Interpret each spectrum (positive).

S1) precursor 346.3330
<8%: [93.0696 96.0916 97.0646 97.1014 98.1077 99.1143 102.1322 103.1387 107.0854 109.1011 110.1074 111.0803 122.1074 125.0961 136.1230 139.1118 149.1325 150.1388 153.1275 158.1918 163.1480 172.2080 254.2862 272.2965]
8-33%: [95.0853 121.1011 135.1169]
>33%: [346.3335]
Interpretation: By mass alone: 139.1118 C9H15O+, 135.1169 C10H15+, 125.0961 C8H13O+, 121.1011 C9H13+, 111.0803 C7H11O+, 109.1011 C8H13+, 107.0854 C8H11+, 97.1014 C7H13+, 97.0646 C6H9O+, 95.0853 C7H11+, 93.0696 C7H9+. No confident formula. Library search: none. Retention time: 1365 s.

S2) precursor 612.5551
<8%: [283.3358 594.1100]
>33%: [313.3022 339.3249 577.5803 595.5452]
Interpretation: Best ion formula, uncertain: C37H74NO5+. A better scan would help confirm this. Some main peaks are unassigned, so the spectrum may be mixed. Retention time: 1399 s.

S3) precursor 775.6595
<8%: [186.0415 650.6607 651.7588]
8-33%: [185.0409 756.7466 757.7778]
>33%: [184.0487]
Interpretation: Tentatively the lipid PE-Cer 42:1;O2 (C44H89N2O6P, [M+H]+). What was isolated is the M+2 isotope of that ion. Retention time: 1363 s.

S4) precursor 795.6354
<8%: [572.5765 590.5885 613.5753 795.6349 [precursor]]
8-33%: [146.9819 [C2H5NaO4P+]]
>33%: [612.5690 736.5618 [C41H80NNaO6P+ (C3H9N lost)]]
Interpretation: Ion C44H89N2NaO6P+, likely [M+Na]+ of C44H89N2O6P; structure open. Retention time: 1365 s.

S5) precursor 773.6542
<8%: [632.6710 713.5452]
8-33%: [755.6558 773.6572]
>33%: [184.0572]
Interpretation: Best ion formula, uncertain: C44H90N2O6P+. A better scan would help confirm this. Some main peaks are unassigned, so the spectrum may be mixed. Retention time: 1378 s.

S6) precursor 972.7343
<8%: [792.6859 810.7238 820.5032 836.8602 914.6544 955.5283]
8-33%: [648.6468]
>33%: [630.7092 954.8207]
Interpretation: Best ion formula, uncertain: C54H102NO13+. A better scan would help confirm this. Some main peaks are unassigned, so the spectrum may be mixed. Retention time: 1383 s.

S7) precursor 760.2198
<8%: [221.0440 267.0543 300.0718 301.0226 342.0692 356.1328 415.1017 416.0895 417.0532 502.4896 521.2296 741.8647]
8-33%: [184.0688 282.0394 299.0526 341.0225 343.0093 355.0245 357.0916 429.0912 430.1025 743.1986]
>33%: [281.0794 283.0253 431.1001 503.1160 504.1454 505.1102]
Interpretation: Reads as siloxane background ion. A better scan would help confirm this. Retention time: 1367 s.

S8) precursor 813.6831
<8%: [184.9877 689.7490 754.6865 783.4996 796.7374]
8-33%: [753.6818 795.7767]
>33%: [184.0403 [C11H6NO2+]]
Interpretation: Tentatively the lipid SM 42:2;O2 (C47H93N2O6P, [M+H]+). A better scan would help confirm this. Retention time: 1372 s.

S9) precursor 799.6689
<8%: [740.6879]
8-33%: [739.6274 781.8297]
>33%: [184.0986 [C12H12N2+•]]
Interpretation: Likely the lipid SM 41:2;O2 (C46H91N2O6P, [M+H]+). A better scan would help confirm this. Retention time: 1389 s.

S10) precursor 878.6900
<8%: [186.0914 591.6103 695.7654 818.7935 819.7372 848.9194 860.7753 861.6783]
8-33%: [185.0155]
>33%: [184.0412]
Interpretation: Best ion formula, uncertain: C52H95NO7P+. What was isolated is the M+2 isotope of that ion. Retention time: 1389 s.

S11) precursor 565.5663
<8%: [565.5663 [precursor]]
8-33%: [281.2957 [C18H37N2+] 309.3269 [C20H41N2+]]
>33%: [282.2796 [C18H36NO+] 299.3062 [C18H39N2O+] 310.3110 [C20H40NO+] 327.3374 [C20H43N2O+]]
Interpretation: Likely N-[2-(hexadecanoylamino)ethyl]octadecanamide, CCCCCCCCCCCCCCCCCC(=O)NCCNC(=O)CCCCCCCCCCCCCCC or a close isomer (C36H72N2O2, [M+H]+). Retention time: 1374 s.
Candidates for C36H72N2O2 [M+H]+, with the chance of each: N-[2-(hexadecanoylamino)ethyl]octadecanamide, CCCCCCCCCCCCCCCCCC(=O)NCCNC(=O)CCCCCCCCCCCCCCC: 73% | something else: 27%

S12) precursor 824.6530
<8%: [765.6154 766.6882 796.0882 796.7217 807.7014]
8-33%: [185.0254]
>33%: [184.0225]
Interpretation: Best ion formula, uncertain: C48H91NO7P+. A better scan would help confirm this. Retention time: 1379 s.

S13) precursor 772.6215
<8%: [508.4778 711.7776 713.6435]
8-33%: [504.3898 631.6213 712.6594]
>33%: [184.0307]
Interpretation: Ion C44H87NO7P+, likely [M+H]+ of C44H86NO7P; structure open. A better scan would help confirm this. Retention time: 1367 s.

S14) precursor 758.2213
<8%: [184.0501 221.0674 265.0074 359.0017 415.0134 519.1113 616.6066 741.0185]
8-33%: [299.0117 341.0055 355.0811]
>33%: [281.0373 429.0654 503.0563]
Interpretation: Reads as siloxane background ion. A better scan would help confirm this. Retention time: 1367 s.

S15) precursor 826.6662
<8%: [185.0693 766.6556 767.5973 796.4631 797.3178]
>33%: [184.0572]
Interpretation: Best ion formula, uncertain: C48H93NO7P+. A better scan would help confirm this. Retention time: 1388 s.

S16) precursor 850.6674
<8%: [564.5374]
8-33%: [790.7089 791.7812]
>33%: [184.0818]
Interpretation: Best ion formula, uncertain: C50H93NO7P+. A better scan would help confirm this. Retention time: 1388 s.

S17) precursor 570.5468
<8%: [93.0696 [C7H9+] 96.0916 97.1013 [C7H13+] 98.1037 107.0854 [C8H11+] 110.1076 111.1172 [C8H15+] 125.1326 [C9H17+] 137.1326 [C10H17+] 139.1120 [C9H15O+] 144.1766 149.1325 [C11H17+] 151.1479 [C11H19+] 153.1275 [C10H17O+] 158.1923 163.1479 [C12H19+] 172.2077 207.2107 [C15H27+] 299.2578 [C18H35O3+]]
8-33%: [95.0853 [C7H11+] 109.1011 [C8H13+] 121.1012 [C9H13+] 123.1169 [C9H15+] 135.1170 [C10H15+] 225.2216 [C15H29O+] 254.2863 272.2967]
>33%: [570.5474 [precursor]]
Interpretation: Best ion formula, uncertain: C35H72NO4+. A better scan would help confirm this. Retention time: 1364 s.

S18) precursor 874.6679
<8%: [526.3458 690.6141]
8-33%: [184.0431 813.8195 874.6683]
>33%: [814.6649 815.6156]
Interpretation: Best ion formula, uncertain: C52H93NO7P+. A better scan would help confirm this. Retention time: 1378 s.

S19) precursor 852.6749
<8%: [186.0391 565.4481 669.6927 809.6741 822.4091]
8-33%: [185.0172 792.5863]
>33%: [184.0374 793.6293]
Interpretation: Likely the lipid PC O-42:5 (C50H92NO7P, [M+H]+). What was isolated is the M+2 isotope of that ion. Retention time: 1380 s.

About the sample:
MS platform: LTQ Velos ETD
This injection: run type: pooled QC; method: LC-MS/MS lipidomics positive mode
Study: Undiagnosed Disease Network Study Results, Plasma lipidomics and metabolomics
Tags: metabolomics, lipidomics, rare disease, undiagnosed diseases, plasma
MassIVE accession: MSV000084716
